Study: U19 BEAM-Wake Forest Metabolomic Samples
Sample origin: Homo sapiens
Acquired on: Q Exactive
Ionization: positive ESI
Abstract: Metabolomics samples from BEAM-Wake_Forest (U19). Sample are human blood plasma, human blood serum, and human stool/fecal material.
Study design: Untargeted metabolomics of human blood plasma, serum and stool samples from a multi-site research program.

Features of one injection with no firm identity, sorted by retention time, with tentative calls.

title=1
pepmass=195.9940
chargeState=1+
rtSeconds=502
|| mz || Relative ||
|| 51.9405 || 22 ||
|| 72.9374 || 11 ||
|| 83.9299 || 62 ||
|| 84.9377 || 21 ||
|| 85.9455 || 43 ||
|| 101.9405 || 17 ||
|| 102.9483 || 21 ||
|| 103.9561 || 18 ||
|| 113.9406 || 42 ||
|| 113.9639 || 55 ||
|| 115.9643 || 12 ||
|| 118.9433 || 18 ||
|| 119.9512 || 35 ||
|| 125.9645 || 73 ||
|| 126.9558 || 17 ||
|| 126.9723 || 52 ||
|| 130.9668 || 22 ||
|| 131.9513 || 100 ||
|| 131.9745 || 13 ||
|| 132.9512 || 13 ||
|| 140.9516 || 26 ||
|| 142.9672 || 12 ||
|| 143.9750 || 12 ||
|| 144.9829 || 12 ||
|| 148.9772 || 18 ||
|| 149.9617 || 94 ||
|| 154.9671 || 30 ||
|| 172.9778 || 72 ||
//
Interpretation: Likely inorganic or metal-containing ion. Estimated probability 0.80.

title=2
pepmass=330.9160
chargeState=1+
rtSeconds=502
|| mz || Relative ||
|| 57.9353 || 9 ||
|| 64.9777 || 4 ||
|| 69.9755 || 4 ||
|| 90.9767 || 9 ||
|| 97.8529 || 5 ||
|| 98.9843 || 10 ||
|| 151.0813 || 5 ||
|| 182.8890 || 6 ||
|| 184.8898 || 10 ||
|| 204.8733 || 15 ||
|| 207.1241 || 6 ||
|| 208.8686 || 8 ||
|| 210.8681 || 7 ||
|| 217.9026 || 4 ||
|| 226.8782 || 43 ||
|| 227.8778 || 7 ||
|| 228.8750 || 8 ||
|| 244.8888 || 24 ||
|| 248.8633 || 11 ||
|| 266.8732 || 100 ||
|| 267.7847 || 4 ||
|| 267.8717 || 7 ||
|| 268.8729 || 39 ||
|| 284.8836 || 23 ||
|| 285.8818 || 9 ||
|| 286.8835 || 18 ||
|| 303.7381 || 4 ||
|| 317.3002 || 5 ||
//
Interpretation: Likely inorganic or metal-containing ion. Estimated probability 0.80.

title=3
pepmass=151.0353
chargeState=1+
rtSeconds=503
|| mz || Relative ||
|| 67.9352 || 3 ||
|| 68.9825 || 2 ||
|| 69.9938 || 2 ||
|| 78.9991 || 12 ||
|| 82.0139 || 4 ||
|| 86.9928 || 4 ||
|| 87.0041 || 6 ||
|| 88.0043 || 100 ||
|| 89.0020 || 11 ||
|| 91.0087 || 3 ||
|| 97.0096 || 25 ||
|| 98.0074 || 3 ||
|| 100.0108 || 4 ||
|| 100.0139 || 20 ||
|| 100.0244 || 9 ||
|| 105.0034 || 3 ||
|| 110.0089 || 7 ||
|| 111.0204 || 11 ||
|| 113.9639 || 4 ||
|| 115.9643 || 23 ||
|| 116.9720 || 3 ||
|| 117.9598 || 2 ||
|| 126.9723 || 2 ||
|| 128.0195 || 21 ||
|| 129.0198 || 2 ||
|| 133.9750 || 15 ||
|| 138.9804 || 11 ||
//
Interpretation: Likely magnesium adduct ion: MgC5H7N2O2+. This scan alone may not settle the call. Estimated probability 0.77.

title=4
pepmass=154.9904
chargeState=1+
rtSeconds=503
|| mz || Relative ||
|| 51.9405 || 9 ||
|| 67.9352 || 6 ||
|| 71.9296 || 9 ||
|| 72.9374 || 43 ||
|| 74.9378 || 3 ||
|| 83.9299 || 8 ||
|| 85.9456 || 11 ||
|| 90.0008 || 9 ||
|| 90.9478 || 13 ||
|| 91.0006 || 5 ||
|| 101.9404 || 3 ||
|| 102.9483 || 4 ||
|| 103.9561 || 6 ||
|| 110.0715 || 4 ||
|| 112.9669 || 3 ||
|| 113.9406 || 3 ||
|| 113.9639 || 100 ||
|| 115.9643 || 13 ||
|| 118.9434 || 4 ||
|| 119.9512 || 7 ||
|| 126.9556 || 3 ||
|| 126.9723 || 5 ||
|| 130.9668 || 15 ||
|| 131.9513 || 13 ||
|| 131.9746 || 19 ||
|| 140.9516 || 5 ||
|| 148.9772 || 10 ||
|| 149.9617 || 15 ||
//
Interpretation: Likely inorganic or metal-containing ion. Estimated probability 0.80.

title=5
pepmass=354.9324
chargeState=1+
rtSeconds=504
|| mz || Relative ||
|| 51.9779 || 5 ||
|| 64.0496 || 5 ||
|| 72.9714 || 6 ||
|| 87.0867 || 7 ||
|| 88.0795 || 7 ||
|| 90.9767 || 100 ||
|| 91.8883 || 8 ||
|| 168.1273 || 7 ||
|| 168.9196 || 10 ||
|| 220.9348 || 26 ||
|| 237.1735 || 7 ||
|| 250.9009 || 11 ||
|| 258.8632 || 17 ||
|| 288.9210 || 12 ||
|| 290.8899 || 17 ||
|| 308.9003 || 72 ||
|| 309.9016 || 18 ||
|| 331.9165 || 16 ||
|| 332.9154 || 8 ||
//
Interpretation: Likely inorganic or metal-containing ion. Estimated probability 0.80.

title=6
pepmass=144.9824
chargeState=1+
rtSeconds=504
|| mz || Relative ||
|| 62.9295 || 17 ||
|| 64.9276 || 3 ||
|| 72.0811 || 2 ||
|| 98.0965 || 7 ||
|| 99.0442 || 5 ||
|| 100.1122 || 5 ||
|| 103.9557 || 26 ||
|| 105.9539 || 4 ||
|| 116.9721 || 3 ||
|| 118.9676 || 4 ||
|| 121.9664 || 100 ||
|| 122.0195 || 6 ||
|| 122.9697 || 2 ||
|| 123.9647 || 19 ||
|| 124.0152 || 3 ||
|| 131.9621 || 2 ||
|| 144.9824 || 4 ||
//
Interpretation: Likely inorganic or metal-containing ion. Estimated probability 0.80.

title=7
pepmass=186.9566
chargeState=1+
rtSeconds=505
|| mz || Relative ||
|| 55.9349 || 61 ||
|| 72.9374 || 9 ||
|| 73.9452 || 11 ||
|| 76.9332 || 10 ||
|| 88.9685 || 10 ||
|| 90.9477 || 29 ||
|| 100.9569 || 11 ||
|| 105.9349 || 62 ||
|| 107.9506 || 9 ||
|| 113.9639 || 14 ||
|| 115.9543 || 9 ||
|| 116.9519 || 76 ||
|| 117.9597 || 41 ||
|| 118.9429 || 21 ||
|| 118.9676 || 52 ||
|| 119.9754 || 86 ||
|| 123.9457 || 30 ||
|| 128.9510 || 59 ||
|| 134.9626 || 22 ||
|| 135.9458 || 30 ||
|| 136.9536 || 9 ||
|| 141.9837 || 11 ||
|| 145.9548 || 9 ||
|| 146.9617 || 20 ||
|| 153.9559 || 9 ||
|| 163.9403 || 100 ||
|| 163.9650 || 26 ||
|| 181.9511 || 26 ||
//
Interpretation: Likely inorganic or metal-containing ion. Estimated probability 0.80.

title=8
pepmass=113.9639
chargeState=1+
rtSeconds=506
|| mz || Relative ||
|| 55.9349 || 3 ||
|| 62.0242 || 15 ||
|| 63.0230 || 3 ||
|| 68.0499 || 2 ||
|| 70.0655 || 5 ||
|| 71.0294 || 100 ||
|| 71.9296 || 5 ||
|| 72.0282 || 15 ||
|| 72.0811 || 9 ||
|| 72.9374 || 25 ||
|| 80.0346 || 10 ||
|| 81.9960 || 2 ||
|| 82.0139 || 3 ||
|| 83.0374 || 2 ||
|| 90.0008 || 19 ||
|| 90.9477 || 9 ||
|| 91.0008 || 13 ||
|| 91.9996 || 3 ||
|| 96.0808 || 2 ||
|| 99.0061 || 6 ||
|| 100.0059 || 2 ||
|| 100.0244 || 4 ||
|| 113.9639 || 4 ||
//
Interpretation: Likely iron adduct ion: FeC2H4NO+. This scan alone may not settle the call. Estimated probability 0.95.
